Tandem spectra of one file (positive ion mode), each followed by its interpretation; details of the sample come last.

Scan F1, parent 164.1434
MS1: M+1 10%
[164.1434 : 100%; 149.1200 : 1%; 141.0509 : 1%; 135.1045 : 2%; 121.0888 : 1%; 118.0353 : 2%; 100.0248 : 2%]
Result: Ion formula probably C11H18N+. Eluted at 6.0 min. Energy setting: 35.

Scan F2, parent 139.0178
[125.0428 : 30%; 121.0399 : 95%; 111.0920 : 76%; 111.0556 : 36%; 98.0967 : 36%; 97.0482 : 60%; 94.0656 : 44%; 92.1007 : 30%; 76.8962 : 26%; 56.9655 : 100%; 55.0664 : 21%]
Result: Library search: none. No confident formula. The spectrum may be mixed. Eluted at 5.9 min. Energy setting: 35.

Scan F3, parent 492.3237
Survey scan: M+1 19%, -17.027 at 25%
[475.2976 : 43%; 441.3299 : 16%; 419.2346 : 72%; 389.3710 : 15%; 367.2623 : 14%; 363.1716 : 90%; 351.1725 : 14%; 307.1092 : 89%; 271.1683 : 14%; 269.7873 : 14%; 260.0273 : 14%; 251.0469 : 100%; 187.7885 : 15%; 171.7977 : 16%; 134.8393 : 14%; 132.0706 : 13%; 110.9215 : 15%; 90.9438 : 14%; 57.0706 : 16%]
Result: C28H47NO4P+; most likely C28H43O4P as [M+NH4]+. No structure assigned. Eluted at 5.8 min. Energy setting: 35.

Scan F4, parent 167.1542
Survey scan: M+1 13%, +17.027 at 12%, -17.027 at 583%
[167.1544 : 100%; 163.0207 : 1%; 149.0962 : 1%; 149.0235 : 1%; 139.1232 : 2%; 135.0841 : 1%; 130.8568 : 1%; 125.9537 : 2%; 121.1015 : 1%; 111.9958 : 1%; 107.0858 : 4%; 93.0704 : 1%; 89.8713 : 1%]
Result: Ion formula probably C10H19N2+. Eluted at 5.8 min. Energy setting: 35.

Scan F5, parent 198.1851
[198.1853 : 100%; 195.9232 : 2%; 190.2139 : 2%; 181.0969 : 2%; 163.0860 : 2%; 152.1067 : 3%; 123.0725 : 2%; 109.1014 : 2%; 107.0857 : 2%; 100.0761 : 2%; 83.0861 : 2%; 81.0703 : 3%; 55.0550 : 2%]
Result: Ion formula probably C12H24NO+. (p = 0.81) The spectrum may be mixed. Eluted at 5.9 min. Energy setting: 35.
Peak assignments: m/z 55.0550 C4H7+ | m/z 81.0703 C6H9+ | m/z 83.0861 C6H11+ | m/z 100.0761 C5H10NO+ (C7H14 lost) | m/z 107.0857 C8H11+ (C4H13NO lost) | m/z 109.1014 C8H13+ (C4H11NO lost) | m/z 198.1853 C12H24NO+ (precursor)
Candidates for C12H23NO [M+H]+, with the chance of each: 0.12 N-(4-cyclohexylcyclohexyl)hydroxylamine, ONC1CCC(C2CCCCC2)CC1 | 0.05 CN1C(CCCO)CC2CCCCC21 | 0.83 other

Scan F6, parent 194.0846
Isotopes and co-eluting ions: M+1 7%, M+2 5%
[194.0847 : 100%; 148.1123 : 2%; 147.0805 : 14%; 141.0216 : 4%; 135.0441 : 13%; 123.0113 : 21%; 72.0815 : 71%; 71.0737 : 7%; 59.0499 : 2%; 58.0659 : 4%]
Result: Ion formula probably C7H16NO3S+. (p = 0.77). Eluted at 5.8 min. Energy setting: 35.
Peak assignments: m/z 58.0659 C3H8N+ | m/z 72.0815 C4H10N+ | m/z 123.0113 C3H7O3S+ (C4H9N lost) | m/z 194.0847 C7H16NO3S+ (precursor)

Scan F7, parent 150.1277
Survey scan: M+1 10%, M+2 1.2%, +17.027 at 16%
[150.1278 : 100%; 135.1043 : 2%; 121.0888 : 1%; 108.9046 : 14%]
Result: Ion formula probably C10H16N+. Eluted at 5.9 min. Energy setting: 35.

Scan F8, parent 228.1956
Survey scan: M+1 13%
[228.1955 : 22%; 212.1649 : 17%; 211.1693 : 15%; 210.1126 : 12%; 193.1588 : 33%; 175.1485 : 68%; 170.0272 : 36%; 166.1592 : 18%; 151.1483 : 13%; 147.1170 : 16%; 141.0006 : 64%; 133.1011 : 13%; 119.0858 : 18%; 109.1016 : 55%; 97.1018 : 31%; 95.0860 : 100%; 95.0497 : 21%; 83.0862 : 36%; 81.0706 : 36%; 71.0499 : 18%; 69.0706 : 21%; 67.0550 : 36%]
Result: C13H26NO2+; most likely C13H25NO2 as [M+H]+. No structure assigned. (p = 0.73). Eluted at 5.7 min. Energy setting: 35.
Peak assignments: m/z 67.0550 C5H7+ | m/z 69.0706 C5H9+ | m/z 71.0499 C4H7O+ | m/z 81.0706 C6H9+ | m/z 83.0862 C6H11+ | m/z 95.0497 C6H7O+ | m/z 95.0860 C7H11+ | m/z 97.1018 C7H13+ | m/z 109.1016 C8H13+ | m/z 119.0858 C9H11+ | m/z 133.1011 C10H13+ (C3H13NO2 lost) | m/z 147.1170 C11H15+ (C2H11NO2 lost) | m/z 151.1483 C11H19+ (C2H7NO2 lost) | m/z 166.1592 C11H20N+ (C2H6O2 lost) | m/z 175.1485 C13H19+ (2 H2O + NH3 lost) | m/z 193.1588 C13H21O+ (H2O + NH3 lost) | m/z 211.1693 C13H23O2+ (NH3 lost) | m/z 212.1649 C12H22NO2+ (CH4 lost) | m/z 228.1955 C13H26NO2+ (precursor)
Candidates for C13H25NO2 [M+H]+, with the chance of each: 0.33 13-aminotridec-8-enoic acid, NCCCCC=CCCCCCCC(=O)O | 0.67 other

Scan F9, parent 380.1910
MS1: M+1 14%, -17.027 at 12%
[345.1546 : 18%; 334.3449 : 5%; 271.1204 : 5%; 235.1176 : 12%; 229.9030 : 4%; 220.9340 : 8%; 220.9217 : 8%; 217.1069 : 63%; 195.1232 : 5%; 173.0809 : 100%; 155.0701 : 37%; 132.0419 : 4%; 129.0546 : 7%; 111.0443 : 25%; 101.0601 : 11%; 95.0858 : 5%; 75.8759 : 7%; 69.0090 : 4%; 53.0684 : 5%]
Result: Tentatively O=C(O)CCCCC(=O)OCCOCCOC(=O)CCCCC(=O)O (C16H26O9, [M+NH4]+). (p = 0.54). Eluted at 5.7 min. Energy setting: 35.
Peak assignments: m/z 95.0858 C7H11+ | m/z 101.0601 C5H9O2+ | m/z 111.0443 C6H7O2+ | m/z 129.0546 C6H9O3+ | m/z 155.0701 C8H11O3+ | m/z 173.0809 C8H13O4+ | m/z 195.1232 C8H19O5+ | m/z 217.1069 C10H17O5+ | m/z 235.1176 C10H19O6+ | m/z 345.1546 C16H25O8+ (H2O + NH3 lost)
Candidates for C16H26O9 [M+NH4]+, with the chance of each: 0.54 O=C(O)CCCCC(=O)OCCOCCOC(=O)CCCCC(=O)O | 0.46 other

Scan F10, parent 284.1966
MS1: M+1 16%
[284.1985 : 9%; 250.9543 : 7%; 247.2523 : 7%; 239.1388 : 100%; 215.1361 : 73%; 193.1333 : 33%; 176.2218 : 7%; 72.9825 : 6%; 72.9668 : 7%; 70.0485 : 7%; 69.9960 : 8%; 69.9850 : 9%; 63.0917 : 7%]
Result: Ion formula probably C14H26N3O3+. A better scan would help confirm this. (p = 0.86). Eluted at 5.9 min. Energy setting: 35.
Peak assignments: m/z 193.1333 C11H17N2O+ (C3H9NO2 lost) | m/z 239.1388 C12H19N2O3+ (C2H7N lost) | m/z 284.1985 C14H26N3O3+ (precursor)

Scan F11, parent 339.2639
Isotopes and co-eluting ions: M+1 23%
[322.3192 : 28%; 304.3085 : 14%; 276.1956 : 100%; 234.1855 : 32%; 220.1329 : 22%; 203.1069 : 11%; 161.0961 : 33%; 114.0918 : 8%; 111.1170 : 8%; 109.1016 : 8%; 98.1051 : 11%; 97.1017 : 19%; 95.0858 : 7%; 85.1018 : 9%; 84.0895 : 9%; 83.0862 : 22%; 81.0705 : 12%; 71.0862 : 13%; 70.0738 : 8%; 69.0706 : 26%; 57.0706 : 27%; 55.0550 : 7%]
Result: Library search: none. No confident formula. Small ions: 161.0961 C11H13O+, 114.0918 C6H12NO+, 111.1170 C8H15+, 109.1016 C8H13+, 97.1017 C7H13+, 95.0858 C7H11+, 85.1018 C6H13+, 83.0862 C6H11+, 81.0705 C6H9+, 71.0862 C5H11+. Eluted at 5.7 min. Energy setting: 35.

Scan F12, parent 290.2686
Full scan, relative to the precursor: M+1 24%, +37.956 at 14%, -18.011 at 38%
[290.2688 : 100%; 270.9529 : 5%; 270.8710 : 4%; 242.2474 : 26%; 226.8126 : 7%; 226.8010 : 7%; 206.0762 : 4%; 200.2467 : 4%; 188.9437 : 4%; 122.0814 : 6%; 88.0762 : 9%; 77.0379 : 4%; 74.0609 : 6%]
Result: Ion formula probably C16H36NO3+. Eluted at 5.9 min. Energy setting: 35.

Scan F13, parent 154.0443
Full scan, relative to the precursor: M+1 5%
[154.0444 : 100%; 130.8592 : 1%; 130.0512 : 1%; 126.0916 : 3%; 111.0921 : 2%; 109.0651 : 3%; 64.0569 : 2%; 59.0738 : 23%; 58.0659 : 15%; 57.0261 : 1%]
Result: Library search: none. No confident formula. Small ions: 109.0651 C7H9O+. Eluted at 5.9 min. Energy setting: 35.

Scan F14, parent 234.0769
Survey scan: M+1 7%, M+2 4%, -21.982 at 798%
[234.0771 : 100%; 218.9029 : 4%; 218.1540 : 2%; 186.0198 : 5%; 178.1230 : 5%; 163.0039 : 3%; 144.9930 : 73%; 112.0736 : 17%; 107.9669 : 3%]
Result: Tentatively C[N+](C)(CCO)CCCS(=O)(=O)[O-] (C7H17NO4S, [M+Na]+). Likely class: Organic sulfonic acids and derivatives. (p = 0.54). Eluted at 5.8 min. Energy setting: 35.
Peak assignments: m/z 112.0736 C4H11NNaO+ | m/z 144.9930 C3H6NaO3S+ (C4H11NO lost) | m/z 234.0771 C7H17NNaO4S+ (precursor)
Candidates for C7H17NO4S [M+Na]+, with the chance of each: 0.54 C[N+](C)(CCO)CCCS(=O)(=O)[O-] | 0.46 other

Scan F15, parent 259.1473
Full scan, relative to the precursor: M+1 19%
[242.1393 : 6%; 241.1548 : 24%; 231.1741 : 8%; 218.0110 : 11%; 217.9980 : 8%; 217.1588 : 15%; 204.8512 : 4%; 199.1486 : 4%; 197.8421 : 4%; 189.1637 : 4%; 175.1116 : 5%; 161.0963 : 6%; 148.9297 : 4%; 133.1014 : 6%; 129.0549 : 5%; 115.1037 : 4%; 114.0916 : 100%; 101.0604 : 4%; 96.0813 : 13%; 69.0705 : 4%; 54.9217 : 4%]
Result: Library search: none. Ranked ion formulas (unconfirmed): C12H23N2O2S+ (38% of fragment height). Small ions: 133.1014 C10H13+, 114.0916 C6H12NO+, 96.0813 C6H10N+. Eluted at 5.8 min. Energy setting: 35.

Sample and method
Mass spectrometer: Q Exactive
Run details: method: HILIC positive mode DDA; run type: blank
Data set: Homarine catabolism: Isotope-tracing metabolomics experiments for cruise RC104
